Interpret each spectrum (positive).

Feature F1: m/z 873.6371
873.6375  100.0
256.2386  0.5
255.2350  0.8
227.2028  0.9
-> Ion C46H90NaO13+, likely [M+Na]+ of C46H90O13; structure open. Class: Glycerolipids. This ion alone may not settle the call. (p = 0.82). Eluted at 10.9 min.

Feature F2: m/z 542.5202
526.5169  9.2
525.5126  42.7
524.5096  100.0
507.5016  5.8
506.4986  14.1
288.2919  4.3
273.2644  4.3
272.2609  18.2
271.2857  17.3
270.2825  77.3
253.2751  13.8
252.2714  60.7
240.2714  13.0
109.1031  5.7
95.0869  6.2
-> Ion C33H68NO4+, likely [M+H]+ of C33H67NO4; structure open. Class: Sphingolipids. A better scan would help confirm this. (p = 0.91). Eluted at 10.9 min.

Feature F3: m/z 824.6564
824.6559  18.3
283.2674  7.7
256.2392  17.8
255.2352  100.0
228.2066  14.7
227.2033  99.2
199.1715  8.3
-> Ion C44H90NO12+, likely [M+NH4]+ of C44H86O12; structure open. Eluted at 10.9 min.

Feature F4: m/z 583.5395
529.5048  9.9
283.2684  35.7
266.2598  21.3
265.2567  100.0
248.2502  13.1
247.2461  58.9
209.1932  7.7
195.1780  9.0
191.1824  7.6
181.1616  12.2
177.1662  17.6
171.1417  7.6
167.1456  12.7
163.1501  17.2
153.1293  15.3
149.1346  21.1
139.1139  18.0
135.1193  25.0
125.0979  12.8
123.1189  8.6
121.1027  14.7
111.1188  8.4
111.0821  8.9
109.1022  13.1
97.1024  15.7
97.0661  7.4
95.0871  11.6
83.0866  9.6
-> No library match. No formula scored well. Fragments with one fitting formula: 163.1501 C12H19+, 153.1293 C10H17O+, 121.1027 C9H13+, 109.1022 C8H13+, 97.1024 C7H13+. Eluted at 11.1 min.

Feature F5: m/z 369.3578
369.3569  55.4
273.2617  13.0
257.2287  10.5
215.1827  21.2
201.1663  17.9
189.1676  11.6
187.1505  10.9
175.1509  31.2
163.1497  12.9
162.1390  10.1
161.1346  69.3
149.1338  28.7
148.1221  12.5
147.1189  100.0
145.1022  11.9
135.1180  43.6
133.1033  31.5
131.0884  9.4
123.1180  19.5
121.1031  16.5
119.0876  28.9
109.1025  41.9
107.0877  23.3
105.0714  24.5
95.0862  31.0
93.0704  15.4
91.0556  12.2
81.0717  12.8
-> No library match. No formula scored well. Fragments with one fitting formula: 149.1338 C11H17+, 135.1180 C10H15+, 123.1180 C9H15+, 109.1025 C8H13+, 95.0862 C7H11+. Eluted at 11.1 min.

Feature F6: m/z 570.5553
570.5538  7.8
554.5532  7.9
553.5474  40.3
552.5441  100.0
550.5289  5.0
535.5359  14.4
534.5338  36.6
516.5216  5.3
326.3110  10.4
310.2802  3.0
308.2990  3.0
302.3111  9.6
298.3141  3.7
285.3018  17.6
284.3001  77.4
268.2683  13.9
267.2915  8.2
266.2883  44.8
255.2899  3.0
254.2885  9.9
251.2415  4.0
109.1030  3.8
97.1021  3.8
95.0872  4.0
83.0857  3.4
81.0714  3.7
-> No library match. No formula scored well. Losses from the precursor: H2O to 552.5441, 2 H2O to 534.5338. Eluted at 11.1 min.

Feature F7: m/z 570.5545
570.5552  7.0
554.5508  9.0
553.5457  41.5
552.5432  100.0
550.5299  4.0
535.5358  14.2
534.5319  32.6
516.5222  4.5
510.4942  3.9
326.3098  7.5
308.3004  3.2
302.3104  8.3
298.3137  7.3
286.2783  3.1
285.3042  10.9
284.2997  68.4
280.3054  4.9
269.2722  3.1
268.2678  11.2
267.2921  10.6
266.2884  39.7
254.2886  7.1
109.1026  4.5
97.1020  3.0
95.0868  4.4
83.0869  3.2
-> Tentative composition C35H72NO4+. A better scan would help confirm this. Eluted at 11.1 min.

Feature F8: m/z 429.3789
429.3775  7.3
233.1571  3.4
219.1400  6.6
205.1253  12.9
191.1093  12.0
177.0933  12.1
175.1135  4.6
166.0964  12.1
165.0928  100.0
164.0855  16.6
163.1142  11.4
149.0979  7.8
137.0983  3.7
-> Tentative composition C29H49O2+. Class: Prenol lipids. (p = 0.69). Eluted at 11.2 min.
Possible structures for C29H48O2 [M+H]+ (probability): C=C(C)CCCC(C)CCCC(C)CCCC1(C)CCc2c(C)c(O)c(C)c(C)c2O1: 0.24 | not listed: 0.76

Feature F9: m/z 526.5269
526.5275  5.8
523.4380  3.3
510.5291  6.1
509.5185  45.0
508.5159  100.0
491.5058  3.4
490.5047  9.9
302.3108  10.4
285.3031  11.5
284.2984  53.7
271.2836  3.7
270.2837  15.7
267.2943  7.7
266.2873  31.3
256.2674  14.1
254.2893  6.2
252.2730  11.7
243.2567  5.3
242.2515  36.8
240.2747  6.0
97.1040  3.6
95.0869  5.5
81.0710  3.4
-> Tentative composition C32H68N3O2+. This ion alone may not settle the call. (p = 0.55). Eluted at 11.2 min.

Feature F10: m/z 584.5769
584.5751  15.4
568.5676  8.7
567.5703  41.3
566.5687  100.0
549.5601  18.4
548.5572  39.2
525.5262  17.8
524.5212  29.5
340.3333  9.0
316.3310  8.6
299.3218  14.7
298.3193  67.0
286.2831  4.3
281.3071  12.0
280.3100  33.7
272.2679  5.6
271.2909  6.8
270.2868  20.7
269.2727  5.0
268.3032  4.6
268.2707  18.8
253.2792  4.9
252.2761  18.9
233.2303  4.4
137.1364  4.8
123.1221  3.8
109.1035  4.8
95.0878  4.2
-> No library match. No formula scored well. Losses from the precursor: H2O to 566.5687, 2 H2O to 548.5572. Eluted at 11.4 min.

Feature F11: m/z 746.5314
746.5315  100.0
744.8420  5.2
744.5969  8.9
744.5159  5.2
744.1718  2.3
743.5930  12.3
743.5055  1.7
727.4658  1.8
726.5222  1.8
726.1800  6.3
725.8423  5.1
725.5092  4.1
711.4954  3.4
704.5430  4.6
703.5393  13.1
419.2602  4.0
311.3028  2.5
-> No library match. No formula scored well. Losses from the precursor: HF to 726.5222, H2O + NH3 to 711.4954. Eluted at 12.7 min.

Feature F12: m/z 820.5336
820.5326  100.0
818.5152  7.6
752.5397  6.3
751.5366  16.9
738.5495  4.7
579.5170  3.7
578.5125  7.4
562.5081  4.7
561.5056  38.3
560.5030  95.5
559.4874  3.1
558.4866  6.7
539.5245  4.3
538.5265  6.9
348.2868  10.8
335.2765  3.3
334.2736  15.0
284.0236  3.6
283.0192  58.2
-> Ion C40H80NNaO12P+, likely [M+Na]+ of C40H80NO12P; structure open. Class: Sphingolipids. (p = 0.85). Eluted at 13.2 min.

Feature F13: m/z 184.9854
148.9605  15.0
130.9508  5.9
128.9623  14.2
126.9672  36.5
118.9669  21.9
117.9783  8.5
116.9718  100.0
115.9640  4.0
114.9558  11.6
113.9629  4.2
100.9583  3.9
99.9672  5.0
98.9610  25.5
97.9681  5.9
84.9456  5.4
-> Likely inorganic or metal-containing ion. (p = 0.80). Eluted at 13.2 min.

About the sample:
Organism or sample type: Homo sapiens
Acquired on: maXis
Study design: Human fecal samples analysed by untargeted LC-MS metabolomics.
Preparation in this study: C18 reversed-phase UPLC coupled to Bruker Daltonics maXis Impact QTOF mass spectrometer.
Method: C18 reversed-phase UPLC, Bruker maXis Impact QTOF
Material: feces
Data set: ONR - Human- QTOF
